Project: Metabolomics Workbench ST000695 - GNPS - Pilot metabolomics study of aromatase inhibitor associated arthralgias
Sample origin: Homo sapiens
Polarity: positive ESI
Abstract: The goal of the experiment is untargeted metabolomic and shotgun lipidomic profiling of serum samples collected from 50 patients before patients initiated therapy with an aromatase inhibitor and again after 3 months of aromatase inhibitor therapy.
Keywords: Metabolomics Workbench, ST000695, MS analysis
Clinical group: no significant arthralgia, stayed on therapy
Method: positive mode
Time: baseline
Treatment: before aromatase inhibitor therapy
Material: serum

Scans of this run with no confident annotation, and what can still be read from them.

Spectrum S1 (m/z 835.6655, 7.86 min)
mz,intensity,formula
652.596,11,
776.593,20,C44H84NNaO6P+
777.641,1,
835.665,100,C47H93N2NaO6P+ (precursor)
-> Probably SM 42:2;O2, C47H93N2O6P, as [M+Na]+. Estimated probability 0.82.

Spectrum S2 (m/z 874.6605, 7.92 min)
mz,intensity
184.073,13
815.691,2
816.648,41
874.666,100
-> Tentative composition C52H93NO7P+.

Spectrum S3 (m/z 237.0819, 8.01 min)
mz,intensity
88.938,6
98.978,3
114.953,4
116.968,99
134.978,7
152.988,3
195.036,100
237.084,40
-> Reads as calcium adduct ion (CaC8H21O3S+). Estimated probability 0.93.

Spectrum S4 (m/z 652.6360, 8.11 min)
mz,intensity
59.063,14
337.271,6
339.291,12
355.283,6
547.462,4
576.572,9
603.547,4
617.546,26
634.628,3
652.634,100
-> Reads as inorganic or metal-containing ion. This scan alone may not settle the call. Estimated probability 0.53.

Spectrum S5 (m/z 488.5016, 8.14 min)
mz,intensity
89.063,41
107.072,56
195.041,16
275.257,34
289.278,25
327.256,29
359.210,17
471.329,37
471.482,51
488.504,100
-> Composition C30H66NO3+; not identified further. This scan alone may not settle the call.

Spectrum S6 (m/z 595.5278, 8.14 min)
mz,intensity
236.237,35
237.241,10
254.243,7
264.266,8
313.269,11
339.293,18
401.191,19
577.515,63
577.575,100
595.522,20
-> Tentative composition C37H71O5+. Some main peaks are unassigned, so the spectrum may be mixed.

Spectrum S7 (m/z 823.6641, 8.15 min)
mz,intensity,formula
640.599,12,
764.591,23,C43H84NNaO6P+
823.664,100,C46H93N2NaO6P+ (precursor)
-> [M+Na]+ of SM 41:1;O2, C46H93N2O6P. Estimated probability 0.95.

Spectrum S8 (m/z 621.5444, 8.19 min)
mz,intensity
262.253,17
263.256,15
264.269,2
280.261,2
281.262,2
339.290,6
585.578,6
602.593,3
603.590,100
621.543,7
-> Tentative composition C39H73O5+. Some main peaks are unassigned, so the spectrum may be mixed.

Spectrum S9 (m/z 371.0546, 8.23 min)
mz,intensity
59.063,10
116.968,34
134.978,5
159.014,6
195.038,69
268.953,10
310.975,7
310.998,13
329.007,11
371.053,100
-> Reads as metal adduct ion. Estimated probability 0.78.

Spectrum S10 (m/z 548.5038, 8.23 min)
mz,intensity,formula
107.050,19,C7H7O+
149.059,46,C9H9O2+
163.112,8,C11H15O+
167.070,23,C9H11O3+
205.123,4,C13H17O2+
219.174,4,C15H23O+
419.351,94,C27H47O3+
475.414,100,C31H55O3+
531.472,15,
548.503,62,C35H66NO3+ (precursor)
-> [M+NH4]+ of C35H62O3; probably Irganox 1076, CCCCCCCCCCCCCCCCCCOC(=O)CCc1cc(C(C)(C)C)c(O)c(C(C)(C)C)c1 or a near isomer. Likely class: Fatty Acyls. Estimated probability 0.77.
Candidates for C35H62O3 [M+NH4]+, with the chance of each: Irganox 1076, CCCCCCCCCCCCCCCCCCOC(=O)CCc1cc(C(C)(C)C)c(O)c(C(C)(C)C)c1 (77%); octadecyl 3-(2,3-ditert-butyl-4-hydroxyphenyl)propanoate, CCCCCCCCCCCCCCCCCCOC(=O)CCc1ccc(O)c(C(C)(C)C)c1C(C)(C)C (3%); something else (20%)

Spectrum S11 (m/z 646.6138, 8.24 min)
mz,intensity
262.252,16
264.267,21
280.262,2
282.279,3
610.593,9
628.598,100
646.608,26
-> Composition C42H80NO3+; not identified further.

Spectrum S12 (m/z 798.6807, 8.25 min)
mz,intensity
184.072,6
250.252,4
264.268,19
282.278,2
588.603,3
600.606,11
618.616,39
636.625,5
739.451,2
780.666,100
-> Composition C47H92NO8+; not identified further.

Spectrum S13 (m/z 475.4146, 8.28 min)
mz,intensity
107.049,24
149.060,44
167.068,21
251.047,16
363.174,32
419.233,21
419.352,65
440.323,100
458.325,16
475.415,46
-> Ion C31H55O3+, likely [M+H]+ of C31H54O3; structure open.

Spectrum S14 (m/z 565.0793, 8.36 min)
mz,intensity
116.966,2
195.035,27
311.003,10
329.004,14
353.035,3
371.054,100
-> Candidate ion formulas, none certain: C16H27N2O16P2+ (score 0.14, explains 100%).

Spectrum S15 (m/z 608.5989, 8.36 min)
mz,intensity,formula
224.238,4,C15H30N+
236.237,32,C16H30N+
250.252,9,C17H32N+
254.247,8,C16H32NO+
268.264,3,
560.581,5,
572.573,7,
590.585,100,C39H76NO2+
608.596,23,C39H78NO3+ (precursor)
-> Tentatively the lipid Cer 39:1;O2 (C39H77NO3, [M+H]+). Estimated probability 0.62.

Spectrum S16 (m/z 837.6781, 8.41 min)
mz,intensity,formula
654.615,11,
778.608,23,C44H86NNaO6P+
837.682,100,C47H95N2NaO6P+ (precursor)
-> Probably SM 42:1;O2, C47H95N2O6P, as [M+Na]+. Estimated probability 0.86.

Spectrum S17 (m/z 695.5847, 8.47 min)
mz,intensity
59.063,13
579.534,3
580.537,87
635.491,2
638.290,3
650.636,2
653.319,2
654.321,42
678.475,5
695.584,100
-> Reads as inorganic or metal-containing ion. Estimated probability 0.80.

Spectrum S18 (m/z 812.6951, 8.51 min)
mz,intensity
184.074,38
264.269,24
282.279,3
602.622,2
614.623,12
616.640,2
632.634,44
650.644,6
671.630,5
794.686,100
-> Neutral losses: H2O to 794.686, C6H12O6 to 632.634.

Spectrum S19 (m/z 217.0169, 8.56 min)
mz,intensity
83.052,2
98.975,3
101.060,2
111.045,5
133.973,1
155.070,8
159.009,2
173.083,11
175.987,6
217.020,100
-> By mass alone: 111.045 C6H7O2+.

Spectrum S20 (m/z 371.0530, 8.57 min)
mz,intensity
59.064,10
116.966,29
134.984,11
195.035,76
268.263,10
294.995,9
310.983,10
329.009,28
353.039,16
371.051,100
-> Reads as metal adduct ion. This scan alone may not settle the call. Estimated probability 0.73.

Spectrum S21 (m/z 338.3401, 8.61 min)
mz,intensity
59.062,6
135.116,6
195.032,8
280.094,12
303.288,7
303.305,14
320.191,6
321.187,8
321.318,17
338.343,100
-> Tentative composition C22H44NO+.

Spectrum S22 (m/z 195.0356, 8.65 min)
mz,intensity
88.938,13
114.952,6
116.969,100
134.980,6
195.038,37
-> Reads as inorganic or metal-containing ion. Estimated probability 0.80.

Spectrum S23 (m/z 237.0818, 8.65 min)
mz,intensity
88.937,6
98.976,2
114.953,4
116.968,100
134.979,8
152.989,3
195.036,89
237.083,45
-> Reads as calcium adduct ion (CaC8H21O3S+). Estimated probability 0.93.

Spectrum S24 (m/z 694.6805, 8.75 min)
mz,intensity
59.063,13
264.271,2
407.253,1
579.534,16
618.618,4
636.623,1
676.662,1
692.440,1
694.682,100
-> Reads as inorganic or metal-containing ion. Estimated probability 0.80.

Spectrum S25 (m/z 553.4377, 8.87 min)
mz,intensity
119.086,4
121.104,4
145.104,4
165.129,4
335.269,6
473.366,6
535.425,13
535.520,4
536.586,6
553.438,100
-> By mass alone: 119.086 C9H11+.

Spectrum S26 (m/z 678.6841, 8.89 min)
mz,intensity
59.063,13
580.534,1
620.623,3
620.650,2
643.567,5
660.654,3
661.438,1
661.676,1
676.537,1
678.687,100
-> Reads as inorganic or metal-containing ion. Estimated probability 0.80.

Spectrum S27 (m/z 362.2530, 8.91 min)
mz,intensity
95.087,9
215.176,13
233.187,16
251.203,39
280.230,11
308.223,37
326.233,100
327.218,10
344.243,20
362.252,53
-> Neutral losses: H2O to 344.243, 2 H2O to 326.233, 3 H2O to 308.223.

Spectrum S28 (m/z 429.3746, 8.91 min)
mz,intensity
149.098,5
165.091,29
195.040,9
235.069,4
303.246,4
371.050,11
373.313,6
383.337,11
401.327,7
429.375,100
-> Composition C29H49O2+; not identified further. This scan alone may not settle the call.

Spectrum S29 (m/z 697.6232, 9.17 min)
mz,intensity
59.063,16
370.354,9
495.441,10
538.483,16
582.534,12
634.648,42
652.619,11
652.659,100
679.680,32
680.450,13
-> Reads as inorganic or metal-containing ion. Estimated probability 0.80.

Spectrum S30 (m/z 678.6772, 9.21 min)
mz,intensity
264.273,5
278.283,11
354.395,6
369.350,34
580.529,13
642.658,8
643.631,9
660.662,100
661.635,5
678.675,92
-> Candidate ion formulas, none certain: C44H88NO3+ (score 0.67, explains 44%). Assuming C44H88NO3+: fragment formulas: 660.662 C44H86NO2+, 642.658 C44H84NO+, 369.350 C27H45+.

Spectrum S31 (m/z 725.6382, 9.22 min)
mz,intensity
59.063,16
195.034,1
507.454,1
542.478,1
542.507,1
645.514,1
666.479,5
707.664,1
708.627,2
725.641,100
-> Tentative composition C43H85N2O6+. Another ion of the same compound would help confirm this.

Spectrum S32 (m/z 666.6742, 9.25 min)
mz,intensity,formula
280.302,2,C19H38N+
298.311,3,C19H40NO+
316.311,2,
368.384,3,
369.355,6,
370.353,3,
551.492,2,
630.655,3,C43H84NO+
648.664,55,C43H86NO2+
666.675,100,C43H88NO3+ (precursor)
-> Tentatively the lipid Cer 43:0;O2 (C43H87NO3, [M+H]+). Estimated probability 0.60.

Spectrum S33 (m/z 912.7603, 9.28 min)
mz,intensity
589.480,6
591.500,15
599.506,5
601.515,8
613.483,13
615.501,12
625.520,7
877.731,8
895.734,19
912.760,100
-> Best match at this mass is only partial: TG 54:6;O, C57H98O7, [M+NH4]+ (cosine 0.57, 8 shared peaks). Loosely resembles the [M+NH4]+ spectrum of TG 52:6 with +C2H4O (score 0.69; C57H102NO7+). Neutral losses: NH3 to 895.734.

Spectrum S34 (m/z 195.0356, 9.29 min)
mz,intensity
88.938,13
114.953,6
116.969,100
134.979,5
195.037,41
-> Reads as inorganic or metal-containing ion. Estimated probability 0.80.
